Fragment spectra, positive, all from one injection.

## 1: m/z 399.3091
strong (>30%): 399.309 [C21H44NaO5+ (precursor)]
medium (5-30%): 311.295 [C20H39O2+ (CH5NaO3 lost)]
weak (<5%): 312.304
ID: Tentatively 2-[2-[2-(2-tridecan-7-yloxyethoxy)ethoxy]ethoxy]ethanol, CCCCCCC(CCCCCC)OCCOCCOCCOCCO or a related isomer (C21H44O5, [M+Na]+). Likely class: Organooxygen compounds. This ion alone may not settle the call. RT = 9.3 min

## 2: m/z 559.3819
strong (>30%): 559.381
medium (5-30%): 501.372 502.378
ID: The ion is C28H56NaO9+. RT = 9.7 min

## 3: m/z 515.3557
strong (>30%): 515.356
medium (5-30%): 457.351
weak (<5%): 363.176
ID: Ion formula probably C26H52NaO8+. A better scan would help confirm this. RT = 9.7 min

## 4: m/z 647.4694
strong (>30%): 647.469 [C33H68NaO10+ (precursor)]
weak (<5%): 133.086 [C6H13O3+] 144.074 166.093 188.100 221.138 [C10H21O5+] 377.213 [C16H34NaO8+]
ID: Ion C33H68NaO10+, likely [M+Na]+ of C33H68O10; structure open. A better scan would help confirm this. RT = 10.0 min.
Possible structures for C33H68O10 [M+Na]+ (probability): CCCCCCCCCCCCCCCOCCOCCOCCOCCOCCOCCOCCOCCOCCO: 0.17; CCCCCCCCCCCCOCC(C)OCC(C)OCC(C)OCCOCCOCCOCCOCCOCCO: 0.07; CCCCCCCCCCCCCOCCOCCOCCOCCOCCOCCOCCOCCOCCOCC: 0.06; none of these: 0.70

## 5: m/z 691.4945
strong (>30%): 691.496 [C35H72NaO11+ (precursor)]
weak (<5%): 133.085 [C6H13O3+] 177.110 [C8H17O4+] 689.452
ID: Ion C35H72NaO11+, likely [M+Na]+ of C35H72O11; structure open. This ion alone may not settle the call. RT = 10.0 min

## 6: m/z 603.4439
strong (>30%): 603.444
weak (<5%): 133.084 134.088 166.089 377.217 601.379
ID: Ion formula probably C31H64NaO9+. A better scan would help confirm this. RT = 10.1 min

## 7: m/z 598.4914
strong (>30%): 133.086 177.113 371.226 [C16H35O9+]
medium (5-30%): 111.116 [C8H15+] 178.118 211.243 [C15H31+] 212.245 221.139 255.270 [C17H35O+] 265.169 299.298 311.295 [C20H39O2+] 327.203 [C14H31O8+] 343.324 581.461 [C31H65O9+ (NH3 lost)] 582.470 598.491 [C31H68NO9+ (precursor)]
weak (<5%): 222.143
ID: Tentatively CCCCCCCCCCCCCCCOCCOCCOCCOCCOCCOCCOCCOCCO or a related isomer (C31H64O9, [M+NH4]+). RT = 10.1 min.
Possible structures for C31H64O9 [M+NH4]+ (probability): CCCCCCCCCCCCCCCOCCOCCOCCOCCOCCOCCOCCOCCO: 0.41; none of these: 0.59

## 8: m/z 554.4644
strong (>30%): 133.086 177.112 327.202 [C14H31O8+]
medium (5-30%): 134.090 155.179 [C11H23+] 169.193 [C12H25+] 178.116 195.124 [C8H19O5+] 211.241 [C15H31+] 221.138 239.148 [C10H23O6+] 265.168 283.177 [C12H27O7+] 299.294 [C19H39O2+] 343.320 493.406 [C27H57O7+ (C2H7NO lost)] 537.435 [C29H61O8+ (NH3 lost)] 538.433 [C28H60NO8+ (CH4 lost)]
ID: Tentatively CCCCCCCCCCCCCCCOCCOCCOCCOCCOCCOCCOCCO or a related isomer (C29H60O8, [M+NH4]+). RT = 10.1 min.
Possible structures for C29H60O8 [M+NH4]+ (probability): CCCCCCCCCCCCCCCOCCOCCOCCOCCOCCOCCOCCO: 0.54; none of these: 0.46

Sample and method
Species named by the depositors: Homo sapiens
MS platform: maXis
Run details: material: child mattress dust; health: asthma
Project: Mattress Dust
